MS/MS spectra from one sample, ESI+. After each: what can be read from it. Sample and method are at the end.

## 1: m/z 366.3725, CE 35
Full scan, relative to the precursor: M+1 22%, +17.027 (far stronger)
329.193:100 129.102:96 83.086:67[C6H11+] 84.081:58[C5H10N+] 69.071:56[C5H9+] 366.372:55[C24H48NO+ (precursor)] 175.119:49 111.117:47[C8H15+] 57.071:43[C4H9+] 70.066:42[C4H8N+] 71.086:40[C5H11+] 135.117:40[C10H15+] 301.174:39 149.133:39[C11H17+] 356.690:37 123.117:36[C9H15+] 95.086:35[C7H11+] 97.102:35[C7H13+] 84.045:34[C4H6NO+] 169.061:32 109.101:32[C8H13+] 100.076:31[C5H10NO+] 141.065:27 81.070:26[C6H9+] 64.935:24 347.685:23 65.045:23 225.994:21 262.734:21 60.059:20 64.025:20 64.910:19 69.934:19
Assignment: Tentative composition C24H48NO+. tR 859 s.

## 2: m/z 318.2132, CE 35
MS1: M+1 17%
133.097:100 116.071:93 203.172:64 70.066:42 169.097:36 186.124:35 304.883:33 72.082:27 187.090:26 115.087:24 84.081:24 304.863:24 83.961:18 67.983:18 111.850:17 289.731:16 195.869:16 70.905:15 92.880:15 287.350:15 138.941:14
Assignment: Fragments with one fitting formula: 133.097 C5H13N2O2+, 116.071 C5H10NO2+, 115.087 C5H11N2O+, 84.081 C5H10N+, 72.082 C4H10N+, 70.066 C4H8N+. Often a marker: 84.081 (lysine or pipecolate immonium), 70.066 (proline immonium); isomers are possible. tR 868 s.

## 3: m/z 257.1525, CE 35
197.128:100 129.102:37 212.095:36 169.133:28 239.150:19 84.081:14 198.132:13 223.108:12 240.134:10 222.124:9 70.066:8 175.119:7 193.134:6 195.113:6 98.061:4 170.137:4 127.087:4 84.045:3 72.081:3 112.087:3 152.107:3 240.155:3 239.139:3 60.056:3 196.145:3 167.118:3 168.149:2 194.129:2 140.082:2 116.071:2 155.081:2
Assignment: Neutral losses: C2H7N to 212.095. Fragments with one fitting formula: 84.081 C5H10N+, 70.066 C4H8N+. The spectrum may be mixed. tR 869 s.

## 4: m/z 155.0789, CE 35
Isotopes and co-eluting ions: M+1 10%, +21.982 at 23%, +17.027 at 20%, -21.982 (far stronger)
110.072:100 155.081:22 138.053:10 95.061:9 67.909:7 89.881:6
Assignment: Tentative composition C5H12N2NaO2+. tR 865 s.

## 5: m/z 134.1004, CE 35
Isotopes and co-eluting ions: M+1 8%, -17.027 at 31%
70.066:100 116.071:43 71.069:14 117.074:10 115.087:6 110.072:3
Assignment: [M+H]+ of C5H12N2O2, probably Ornithine, NCCCC(N)C(=O)O. Class: Carboxylic acids and derivatives. What was isolated is the M+1 isotope of that ion. tR 869 s.

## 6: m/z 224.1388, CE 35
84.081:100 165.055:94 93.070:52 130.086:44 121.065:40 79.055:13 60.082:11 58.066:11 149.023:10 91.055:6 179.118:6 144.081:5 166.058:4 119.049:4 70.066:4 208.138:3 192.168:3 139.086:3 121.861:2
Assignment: Fragments with one fitting formula: 130.086 C6H12NO2+, 121.065 C8H9O+, 93.070 C7H9+, 91.055 C7H7+, 84.081 C5H10N+, 79.055 C6H7+, 60.082 C3H10N+, 58.066 C3H8N+. Often a marker: 84.081 (lysine or pipecolate immonium); isomers are possible. The spectrum may be mixed. tR 860 s.

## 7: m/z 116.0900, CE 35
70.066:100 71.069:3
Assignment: Ion C5H11N2O+, likely [M+H]+ of C5H10N2O; structure open. What was isolated is the M+1 isotope of that ion. The spectrum may be mixed. tR 870 s.

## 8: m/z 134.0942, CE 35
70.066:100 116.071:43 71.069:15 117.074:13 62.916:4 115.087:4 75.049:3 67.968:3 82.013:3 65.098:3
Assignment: Fragments with one fitting formula: 70.066 C4H8N+. Often a marker: 70.066 (proline immonium); isomers are possible. The spectrum may be mixed. tR 870 s.

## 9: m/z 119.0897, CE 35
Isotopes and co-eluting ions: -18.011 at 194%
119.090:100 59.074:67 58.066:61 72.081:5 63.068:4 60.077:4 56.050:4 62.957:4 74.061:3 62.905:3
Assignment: No confident match or formula. tR 871 s.

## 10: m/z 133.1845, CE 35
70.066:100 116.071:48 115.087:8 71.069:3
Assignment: Unknown. The spectrum may be mixed. tR 872 s.

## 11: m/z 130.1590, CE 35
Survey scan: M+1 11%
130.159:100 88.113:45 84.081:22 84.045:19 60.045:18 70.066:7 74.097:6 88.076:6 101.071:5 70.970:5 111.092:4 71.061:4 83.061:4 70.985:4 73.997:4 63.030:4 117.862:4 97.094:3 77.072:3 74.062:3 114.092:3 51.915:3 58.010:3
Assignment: The ion is C8H20N+. tR 862 s.

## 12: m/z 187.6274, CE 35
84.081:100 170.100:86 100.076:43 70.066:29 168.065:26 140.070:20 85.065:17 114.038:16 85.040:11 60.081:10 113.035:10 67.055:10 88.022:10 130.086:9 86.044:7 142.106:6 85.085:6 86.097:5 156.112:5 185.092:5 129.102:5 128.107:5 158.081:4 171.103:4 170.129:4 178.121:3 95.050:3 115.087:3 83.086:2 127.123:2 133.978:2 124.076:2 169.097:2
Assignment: No confident match or formula. The spectrum may be mixed. tR 868 s.

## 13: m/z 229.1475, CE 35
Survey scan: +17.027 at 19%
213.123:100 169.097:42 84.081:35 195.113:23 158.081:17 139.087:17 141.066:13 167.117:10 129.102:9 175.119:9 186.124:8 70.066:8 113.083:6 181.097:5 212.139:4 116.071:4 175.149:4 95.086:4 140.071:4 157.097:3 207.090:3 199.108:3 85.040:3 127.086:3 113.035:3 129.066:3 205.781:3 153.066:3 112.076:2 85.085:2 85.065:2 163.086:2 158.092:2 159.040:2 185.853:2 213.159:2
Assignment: Fragments with one fitting formula: 113.083 C4H9N4+, 84.081 C5H10N+, 70.066 C4H8N+. Often a marker: 84.081 (lysine or pipecolate immonium); isomers are possible. tR 872 s.

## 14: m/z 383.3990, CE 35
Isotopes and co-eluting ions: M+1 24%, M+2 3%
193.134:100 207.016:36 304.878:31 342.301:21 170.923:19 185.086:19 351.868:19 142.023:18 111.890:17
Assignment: Tentative composition C24H51N2O+. This ion alone may not settle the call. Some main peaks are unassigned, so the spectrum may be mixed. tR 860 s.

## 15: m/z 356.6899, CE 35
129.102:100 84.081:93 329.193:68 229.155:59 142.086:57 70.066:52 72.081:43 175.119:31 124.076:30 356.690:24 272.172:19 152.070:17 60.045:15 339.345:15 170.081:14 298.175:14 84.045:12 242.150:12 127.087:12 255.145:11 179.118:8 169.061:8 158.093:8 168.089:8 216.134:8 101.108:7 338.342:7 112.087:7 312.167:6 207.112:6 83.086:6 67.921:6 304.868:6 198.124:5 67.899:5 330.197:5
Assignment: Fragments with one fitting formula: 142.086 C7H12NO2+, 129.102 C6H13N2O+, 124.076 C7H10NO+, 112.087 C5H10N3+, 101.108 C5H13N2+, 84.081 C5H10N+, 84.045 C4H6NO+, 83.086 C6H11+, 72.081 C4H10N+, 70.066 C4H8N+, 60.045 C2H6NO+. Often a marker: 84.081 (lysine or pipecolate immonium), 70.066 (proline immonium); isomers are possible. The spectrum may be mixed. tR 864 s.

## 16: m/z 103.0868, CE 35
74.097:100 86.061:77[C4H8NO+] 60.081:48[C3H10N+] 58.066:43[C3H8N+] 87.045:27 72.081:17 69.034:9 83.933:6 75.100:5 55.965:4
Assignment: The ion is C4H11N2O+. The spectrum may be mixed. tR 867 s.

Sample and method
Species: Bacteroides fragilis
Instrument: Thermo Q-Exactive HF
Sample: treatment: 13C-labelled inulin tracer; method: HILIC-HRMS; time: 24 h; strain: ATCC 25285; material: microbial cells; sample source: Bacteroides fragilis cells
Data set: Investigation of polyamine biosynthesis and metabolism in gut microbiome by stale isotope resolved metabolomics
